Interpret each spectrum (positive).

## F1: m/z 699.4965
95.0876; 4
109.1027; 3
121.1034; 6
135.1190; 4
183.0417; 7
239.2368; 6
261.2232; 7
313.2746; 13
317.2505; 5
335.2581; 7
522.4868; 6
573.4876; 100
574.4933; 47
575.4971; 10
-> Tentatively CCC=CCC=CCC=CCCCCCCCC(=O)OC(COC(=O)CCCCCCCCCCCCCCC)COP(=O)(O)OCC or a related isomer (C39H71O8P, [M+H]+). Likely class: Glycerophospholipids. Estimated probability 0.67. Retention 9.8 min.
Peak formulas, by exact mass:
m/z 335.2581 C21H35O3+
m/z 317.2505 C21H33O2+
m/z 313.2746 C19H37O3+
m/z 261.2232 C18H29O+
m/z 239.2368 C16H31O+
m/z 183.0417 C5H12O5P+
m/z 135.1190 C10H15+
m/z 121.1034 C9H13+
m/z 95.0876 C7H11+
Ranked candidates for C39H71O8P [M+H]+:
CCC=CCC=CCC=CCCCCCCCC(=O)OC(COC(=O)CCCCCCCCCCCCCCC)COP(=O)(O)OCC 67%
CCC=CCC=CCC=CCCCCCCCC(=O)OCC(COP(=O)(O)OCC)OC(=O)CCCCCCCCCCCCCCC (in silico) 4%
not listed 29%

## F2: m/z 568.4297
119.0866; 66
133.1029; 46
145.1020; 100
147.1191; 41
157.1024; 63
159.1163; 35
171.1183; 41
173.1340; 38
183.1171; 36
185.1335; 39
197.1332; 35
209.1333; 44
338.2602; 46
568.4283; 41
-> Formula candidates: C36H59NO2P+ 0.09. Fragments with one fitting formula: 173.1340 C13H17+, 171.1183 C13H15+, 157.1024 C12H13+, 119.0866 C9H11+. Retention 9.8 min.

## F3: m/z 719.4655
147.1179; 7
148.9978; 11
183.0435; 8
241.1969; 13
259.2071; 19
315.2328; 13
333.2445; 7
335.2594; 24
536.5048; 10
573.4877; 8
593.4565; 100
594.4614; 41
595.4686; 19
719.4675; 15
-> Likely formula C41H67O8P ([M+H]+, ion C41H68O8P+). Likely class: Glycerophospholipids. Estimated probability 0.89. Retention 9.9 min.
Peak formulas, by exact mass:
m/z 719.4675 precursor
m/z 335.2594 C21H35O3+
m/z 333.2445 C21H33O3+
m/z 315.2328 C21H31O2+
m/z 259.2071 C18H27O+
m/z 241.1969 C18H25+
m/z 147.1179 C11H15+
Ranked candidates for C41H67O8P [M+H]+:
CCC=CCC=CCC=CCC=CCCCCC(=O)OC(COC(=O)CCCCCCCC=CCC=CCC=CCC)COP(=O)(O)OCC 30%
CCC=CCC=CCC=CCC=CCCCCCCC(=O)OC(COC(=O)CCCCCC=CCC=CCC=CCC)COP(=O)(O)OCC 5%
not listed 65%

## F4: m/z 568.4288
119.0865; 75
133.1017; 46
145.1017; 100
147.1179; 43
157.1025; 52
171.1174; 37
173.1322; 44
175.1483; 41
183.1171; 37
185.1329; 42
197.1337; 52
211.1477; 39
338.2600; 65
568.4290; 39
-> Fragments with one fitting formula: 157.1025 C12H13+, 147.1179 C11H15+, 119.0865 C9H11+. Retention 9.9 min.

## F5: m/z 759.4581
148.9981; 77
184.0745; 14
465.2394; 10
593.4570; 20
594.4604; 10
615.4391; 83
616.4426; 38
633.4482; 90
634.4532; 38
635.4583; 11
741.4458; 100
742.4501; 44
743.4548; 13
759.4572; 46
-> Formula candidates: C43H64N2NaO8+ 0.14; C40H63N4O10+ 0.09. Mass differences fit H2O to 741.4458. Retention 9.9 min.

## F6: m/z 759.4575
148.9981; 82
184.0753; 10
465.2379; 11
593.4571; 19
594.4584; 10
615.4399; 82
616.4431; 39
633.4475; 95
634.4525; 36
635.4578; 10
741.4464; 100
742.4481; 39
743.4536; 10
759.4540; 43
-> Formula candidates: C40H63N4O10+ 0.21. Mass differences fit H2O to 741.4464. Retention 9.9 min.

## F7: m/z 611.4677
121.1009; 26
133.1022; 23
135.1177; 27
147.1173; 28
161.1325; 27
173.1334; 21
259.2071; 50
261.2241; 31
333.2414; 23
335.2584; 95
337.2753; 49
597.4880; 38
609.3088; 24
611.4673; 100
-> Tentative composition C39H63O5+. Retention 9.9 min.
Peak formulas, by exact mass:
m/z 611.4673 precursor
m/z 337.2753 C21H37O3+
m/z 335.2584 C21H35O3+
m/z 333.2414 C21H33O3+
m/z 261.2241 C18H29O+
m/z 259.2071 C18H27O+
m/z 173.1334 C13H17+
m/z 161.1325 C12H17+
m/z 147.1173 C11H15+
m/z 135.1177 C10H15+
m/z 133.1022 C10H13+
m/z 121.1009 C9H13+

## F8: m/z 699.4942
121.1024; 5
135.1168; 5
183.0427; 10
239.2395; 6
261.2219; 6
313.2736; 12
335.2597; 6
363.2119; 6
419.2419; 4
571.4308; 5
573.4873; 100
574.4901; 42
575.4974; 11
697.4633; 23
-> Tentatively CCC=CCC=CCC=CCCCCCCCC(=O)OC(COC(=O)CCCCCCCCCCCCCCC)COP(=O)(O)OCC or a related isomer (C39H71O8P, [M+H]+). Likely class: Glycerophospholipids. Estimated probability 0.66. Retention 10.0 min.
Peak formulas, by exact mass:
m/z 335.2597 C21H35O3+
m/z 313.2736 C19H37O3+
m/z 261.2219 C18H29O+
m/z 239.2395 C16H31O+
m/z 183.0427 C5H12O5P+
m/z 135.1168 C10H15+
m/z 121.1024 C9H13+
Ranked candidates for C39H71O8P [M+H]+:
CCC=CCC=CCC=CCCCCCCCC(=O)OC(COC(=O)CCCCCCCCCCCCCCC)COP(=O)(O)OCC 66%
CCC=CCC=CCC=CCCCCCCCC(=O)OCC(COP(=O)(O)OCC)OC(=O)CCCCCCCCCCCCCCC (in silico) 4%
not listed 30%

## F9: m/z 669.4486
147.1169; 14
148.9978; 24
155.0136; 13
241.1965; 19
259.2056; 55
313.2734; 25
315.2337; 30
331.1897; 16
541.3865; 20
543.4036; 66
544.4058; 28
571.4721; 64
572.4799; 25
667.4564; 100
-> Tentative composition C35H67NaO8P+. Another ion of the same compound would help confirm this. Estimated probability 0.85. Retention 10.1 min.
Peak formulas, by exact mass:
m/z 571.4721 C35H64NaO4+ loss of H3PO4
m/z 313.2734 C19H37O3+
m/z 241.1965 C18H25+
m/z 148.9978 C2H7NaO4P+
m/z 147.1169 C11H15+

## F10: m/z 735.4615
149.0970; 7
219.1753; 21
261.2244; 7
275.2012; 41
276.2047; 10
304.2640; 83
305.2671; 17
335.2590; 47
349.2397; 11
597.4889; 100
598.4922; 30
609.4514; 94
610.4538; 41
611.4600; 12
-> Formula candidates: C43H63N2O8+ 0.14. Retention 10.1 min.

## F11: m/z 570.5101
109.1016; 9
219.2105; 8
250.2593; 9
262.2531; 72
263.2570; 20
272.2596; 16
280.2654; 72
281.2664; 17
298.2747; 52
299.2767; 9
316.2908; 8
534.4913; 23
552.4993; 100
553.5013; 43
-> Likely formula C34H67NO5 ([M+H]+, ion C34H68NO5+). Estimated probability 0.98. Retention 10.4 min.
Peak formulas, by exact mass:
m/z 552.4993 C34H66NO4+ loss of H2O
m/z 534.4913 C34H64NO3+ loss of 2 H2O
m/z 298.2747 C18H36NO2+
m/z 280.2654 C18H34NO+
m/z 272.2596 C16H34NO2+
m/z 262.2531 C18H32N+
m/z 219.2105 C16H27+
m/z 109.1016 C8H13+

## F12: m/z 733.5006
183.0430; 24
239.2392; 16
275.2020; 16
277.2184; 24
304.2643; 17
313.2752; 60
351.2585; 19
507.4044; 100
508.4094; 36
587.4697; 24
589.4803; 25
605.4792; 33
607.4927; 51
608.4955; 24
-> No annotation. Retention 10.4 min.

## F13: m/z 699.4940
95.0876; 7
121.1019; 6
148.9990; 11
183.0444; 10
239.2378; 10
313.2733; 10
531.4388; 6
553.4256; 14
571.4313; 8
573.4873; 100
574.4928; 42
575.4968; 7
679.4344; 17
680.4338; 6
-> Tentatively CCC=CCC=CCC=CCCCCCCCC(=O)OC(COC(=O)CCCCCCCCCCCCCCC)COP(=O)(O)OCC or a related isomer (C39H71O8P, [M+H]+). Likely class: Glycerophospholipids. Estimated probability 0.65. Retention 10.4 min.
Peak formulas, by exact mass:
m/z 313.2733 C19H37O3+
m/z 239.2378 C16H31O+
m/z 148.9990 C4H6O4P+
m/z 121.1019 C9H13+
m/z 95.0876 C7H11+
Ranked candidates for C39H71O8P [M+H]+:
CCC=CCC=CCC=CCCCCCCCC(=O)OC(COC(=O)CCCCCCCCCCCCCCC)COP(=O)(O)OCC 65%
CCC=CCC=CCC=CCCCCCCCC(=O)OCC(COP(=O)(O)OCC)OC(=O)CCCCCCCCCCCCCCC (in silico) 4%
not listed 31%

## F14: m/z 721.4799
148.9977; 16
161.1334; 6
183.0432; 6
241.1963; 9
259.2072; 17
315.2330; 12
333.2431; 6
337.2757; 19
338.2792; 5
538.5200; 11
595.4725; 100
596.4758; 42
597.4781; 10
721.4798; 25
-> Tentatively CCC=CCC=CCC=CCCCCCCCC(=O)OC(COC(=O)CCCCCCCCCCCCCCC)COP(=O)(O)OCC or a related isomer (C39H71O8P, [M+Na]+). Likely class: Glycerophospholipids. Another ion of the same compound would help confirm this. Estimated probability 0.52. Retention 10.5 min.
Peak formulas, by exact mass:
m/z 721.4798 precursor
m/z 161.1334 C12H17+
m/z 148.9977 C2H7NaO4P+

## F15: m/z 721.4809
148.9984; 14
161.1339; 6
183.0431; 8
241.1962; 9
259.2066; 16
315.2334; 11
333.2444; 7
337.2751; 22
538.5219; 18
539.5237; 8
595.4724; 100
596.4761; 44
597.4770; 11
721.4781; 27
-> Tentatively CCC=CCC=CCC=CCCCCCCCC(=O)OC(COC(=O)CCCCCCCCCCCCCCC)COP(=O)(O)OCC or a related isomer (C39H71O8P, [M+Na]+). Likely class: Glycerophospholipids. Another ion of the same compound would help confirm this. Estimated probability 0.55. Retention 10.5 min.
Peak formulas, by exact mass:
m/z 721.4781 precursor
m/z 161.1339 C12H17+
m/z 148.9984 C2H7NaO4P+

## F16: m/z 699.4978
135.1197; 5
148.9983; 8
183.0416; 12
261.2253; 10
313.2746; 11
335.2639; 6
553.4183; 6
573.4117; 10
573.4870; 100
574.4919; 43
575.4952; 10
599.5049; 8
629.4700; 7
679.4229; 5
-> Tentatively CCC=CCC=CCC=CCCCCCCCC(=O)OC(COC(=O)CCCCCCCCCCCCCCC)COP(=O)(O)OCC or a related isomer (C39H71O8P, [M+H]+). Likely class: Glycerophospholipids. Estimated probability 0.65. Retention 10.5 min.
Peak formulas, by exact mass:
m/z 599.5049 C39H67O4+ loss of H5O4P
m/z 313.2746 C19H37O3+
m/z 261.2253 C18H29O+
m/z 183.0416 C5H12O5P+
Ranked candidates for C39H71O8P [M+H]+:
CCC=CCC=CCC=CCCCCCCCC(=O)OC(COC(=O)CCCCCCCCCCCCCCC)COP(=O)(O)OCC 65%
CCC=CCC=CCC=CCCCCCCCC(=O)OCC(COP(=O)(O)OCC)OC(=O)CCCCCCCCCCCCCCC (in silico) 4%
not listed 31%

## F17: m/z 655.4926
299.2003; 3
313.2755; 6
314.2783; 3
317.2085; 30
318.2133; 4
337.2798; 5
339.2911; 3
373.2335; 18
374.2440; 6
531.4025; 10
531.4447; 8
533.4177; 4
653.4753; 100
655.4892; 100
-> Composition C39H68NaO6+; not identified further. Retention 10.6 min.

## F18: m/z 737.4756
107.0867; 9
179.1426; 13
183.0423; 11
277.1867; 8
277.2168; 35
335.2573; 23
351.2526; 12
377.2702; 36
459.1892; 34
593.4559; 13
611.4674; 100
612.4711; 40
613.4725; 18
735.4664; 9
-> Fragments with one fitting formula: 107.0867 C8H11+. Retention 10.6 min.

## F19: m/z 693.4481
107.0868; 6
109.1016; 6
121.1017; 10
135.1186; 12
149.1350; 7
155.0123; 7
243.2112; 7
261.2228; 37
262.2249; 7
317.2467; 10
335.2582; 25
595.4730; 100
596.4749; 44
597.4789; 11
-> Probably PA 36:6, C39H65O8P, as [M+H]+. Estimated probability 0.74. Retention 10.6 min.
Peak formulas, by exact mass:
m/z 595.4730 C39H63O4+ loss of H3PO4
m/z 335.2582 C21H35O3+
m/z 317.2467 C21H33O2+
m/z 261.2228 C18H29O+
m/z 243.2112 C18H27+
m/z 135.1186 C10H15+
m/z 121.1017 C9H13+
m/z 109.1016 C8H13+
m/z 107.0868 C8H11+

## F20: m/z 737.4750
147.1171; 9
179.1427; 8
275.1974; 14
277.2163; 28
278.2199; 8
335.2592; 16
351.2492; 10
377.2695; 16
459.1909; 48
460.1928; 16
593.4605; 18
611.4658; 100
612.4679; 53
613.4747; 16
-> Unknown. Retention 10.6 min.

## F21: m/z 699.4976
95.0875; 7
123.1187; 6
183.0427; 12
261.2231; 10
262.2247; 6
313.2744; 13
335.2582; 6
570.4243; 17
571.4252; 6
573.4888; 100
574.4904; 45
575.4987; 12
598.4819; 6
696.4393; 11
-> Tentatively CCC=CCC=CCC=CCCCCCCCC(=O)OC(COC(=O)CCCCCCCCCCCCCCC)COP(=O)(O)OCC or a related isomer (C39H71O8P, [M+H]+). Likely class: Glycerophospholipids. Estimated probability 0.66. Retention 10.7 min.
Peak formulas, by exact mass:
m/z 573.4888 C37H65O4+ loss of C2H7O4P
m/z 335.2582 C21H35O3+
m/z 313.2744 C19H37O3+
m/z 261.2231 C18H29O+
m/z 183.0427 C5H12O5P+
m/z 123.1187 C9H15+
m/z 95.0875 C7H11+
Ranked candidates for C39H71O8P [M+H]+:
CCC=CCC=CCC=CCCCCCCCC(=O)OC(COC(=O)CCCCCCCCCCCCCCC)COP(=O)(O)OCC 66%
CCC=CCC=CCC=CCCCCCCCC(=O)OCC(COP(=O)(O)OCC)OC(=O)CCCCCCCCCCCCCCC (in silico) 4%
not listed 30%

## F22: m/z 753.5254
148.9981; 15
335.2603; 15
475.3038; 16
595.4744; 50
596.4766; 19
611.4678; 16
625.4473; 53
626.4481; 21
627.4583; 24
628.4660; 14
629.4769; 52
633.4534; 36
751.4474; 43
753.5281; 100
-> Unknown. Retention 10.7 min.

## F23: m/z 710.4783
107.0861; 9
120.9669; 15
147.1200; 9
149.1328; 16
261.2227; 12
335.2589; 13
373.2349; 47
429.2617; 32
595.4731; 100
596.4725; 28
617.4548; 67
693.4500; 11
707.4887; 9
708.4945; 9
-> Tentative composition C39H69NO8P+. Likely class: Glycerophospholipids. Estimated probability 0.76. Retention 10.8 min.
Peak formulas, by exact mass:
m/z 693.4500 C39H66O8P+ loss of NH3
m/z 617.4548 C34H66O7P+ loss of C5H3NO
m/z 373.2349 C16H38O7P+
m/z 335.2589 C21H35O3+
m/z 261.2227 C18H29O+
m/z 149.1328 C11H17+
m/z 107.0861 C8H11+

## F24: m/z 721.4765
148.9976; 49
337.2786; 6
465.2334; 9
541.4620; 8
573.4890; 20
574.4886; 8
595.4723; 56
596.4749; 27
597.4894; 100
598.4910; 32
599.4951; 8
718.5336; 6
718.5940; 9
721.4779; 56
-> Likely CCC=CCC=CCC=CCCCCCCCC(=O)OC(COC(=O)CCCCCCCCCCCCCCC)COP(=O)(O)OCC or a close isomer (C39H71O8P, [M+Na]+). Likely class: Glycerophospholipids. Estimated probability 0.86. Retention 11.0 min.
Peak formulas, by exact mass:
m/z 721.4779 precursor
m/z 597.4894 C37H66NaO4+ loss of C2H5O4P
m/z 337.2786 C21H37O3+
m/z 148.9976 C2H7NaO4P+
Ranked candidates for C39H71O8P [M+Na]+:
CCC=CCC=CCC=CCCCCCCCC(=O)OC(COC(=O)CCCCCCCCCCCCCCC)COP(=O)(O)OCC 30%
CCCC=CCC=CCCCCCCCC(=O)OC(COC(=O)CCCCCCCC=CCCCCCCCC)COP(=O)(O)OCC 4%
CCC=CCC=CCC=CCCCCCCCCCC(=O)OC(COC(=O)CCCCCCCCCCCCC)COP(=O)(O)OCC 3%
not listed 63%

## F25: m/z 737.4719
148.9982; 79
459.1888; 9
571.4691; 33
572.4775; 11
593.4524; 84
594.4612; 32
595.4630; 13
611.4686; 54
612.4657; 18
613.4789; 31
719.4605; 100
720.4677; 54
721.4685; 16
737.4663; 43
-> Formula candidates: C36H70N2O11P+ 0.26; C43H65N2O8+ 0.11. Mass differences fit H2O to 719.4605. Retention 11.2 min.

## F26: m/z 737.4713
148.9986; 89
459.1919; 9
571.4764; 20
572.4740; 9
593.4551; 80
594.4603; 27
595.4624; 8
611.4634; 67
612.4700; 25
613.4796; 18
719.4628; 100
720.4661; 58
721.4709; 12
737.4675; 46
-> Formula candidates: C36H70N2O11P+ 0.16. Mass differences fit H2O to 719.4628. Retention 11.2 min.

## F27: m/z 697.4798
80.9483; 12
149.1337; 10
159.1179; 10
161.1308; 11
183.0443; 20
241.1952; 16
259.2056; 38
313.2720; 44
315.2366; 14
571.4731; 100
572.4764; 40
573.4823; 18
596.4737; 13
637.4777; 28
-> Likely formula C39H69O8P ([M+H]+, ion C39H70O8P+). Likely class: Glycerophospholipids. Estimated probability 0.74. Retention 11.3 min.
Peak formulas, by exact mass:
m/z 571.4731 C37H63O4+ loss of C2H7O4P
m/z 315.2366 C21H31O2+
m/z 259.2056 C18H27O+
m/z 241.1952 C18H25+
m/z 159.1179 C12H15+
m/z 149.1337 C11H17+
Ranked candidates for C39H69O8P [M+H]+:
CCC=CCC=CCC=CCC=CCCCCC(=O)OC(COC(=O)CCCCCCCCCCCCCCC)COP(=O)(O)OCC 20%
CCC=CCC=CCC=CCCCCCCCCCC(=O)OC(COC(=O)CCCCCCCC=CCCCC)COP(=O)(O)OCC 12%
CCC=CCC=CCC=CCCCCCCCC(=O)OC(COC(=O)CCCCCCCC=CCCCCCC)COP(=O)(O)OCC 7%
CCC=CCC=CCC=CCCCCCC(=O)OC(COC(=O)CCCCCCCC=CCCCCCCCC)COP(=O)(O)OCC 7%
CCCCC=CCC=CCCCCCCCC(=O)OCC(COP(=O)(O)OCC)OC(=O)CCCCCCCC=CCC=CCCCC 6%
not listed 48%

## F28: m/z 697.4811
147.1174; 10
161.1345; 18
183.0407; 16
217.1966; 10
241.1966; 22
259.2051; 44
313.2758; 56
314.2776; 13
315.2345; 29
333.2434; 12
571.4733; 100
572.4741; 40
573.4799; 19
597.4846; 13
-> Likely CCCCCCC=CCCCCCCCC(=O)OC(COC(=O)CCCCCCCCCCCCCCC)COP(=O)(O)OCC or a close isomer (C37H71O8P, [M+Na]+). Likely class: Glycerophospholipids. This scan alone may not settle the call. Estimated probability 0.84. Retention 11.3 min.
Peak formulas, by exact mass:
m/z 571.4733 C35H64NaO4+ loss of C2H7O4P
m/z 315.2345 C21H31O2+
m/z 313.2758 C19H37O3+
m/z 241.1966 C18H25+
m/z 217.1966 C16H25+
m/z 161.1345 C12H17+
m/z 147.1174 C11H15+
Ranked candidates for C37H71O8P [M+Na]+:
CCCCCCC=CCCCCCCCC(=O)OC(COC(=O)CCCCCCCCCCCCCCC)COP(=O)(O)OCC 39%
CCCCCCCCC=CCCCCCCCC(=O)OC(COC(=O)CCCCCCCCCCCCC)COP(=O)(O)OCC 5%
CCCCC=CCCCCCCCC(=O)OC(COC(=O)CCCCCCCCCCCCCCCCC)COP(=O)(O)OCC 4%
CCCCCC=CCCCCCCCC(=O)OC(COC(=O)CCCCCCCCCCCCCCCC)COP(=O)(O)OCC 3%
not listed 49%

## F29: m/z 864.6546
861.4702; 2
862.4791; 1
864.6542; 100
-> Composition C48H91NNaO10+; not identified further. Another ion of the same compound would help confirm this. Retention 11.3 min.

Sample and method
Source given for the study: food metagenome
Instrument: maXis
Setting: solid material, frozen
Method: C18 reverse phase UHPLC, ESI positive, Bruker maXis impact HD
Material: Broccoli_raw
Food category: food_source_plant
Extract: ethanol-water (19:1)
Dataset: GFOP - Food - Beverage - Data set 1
Repository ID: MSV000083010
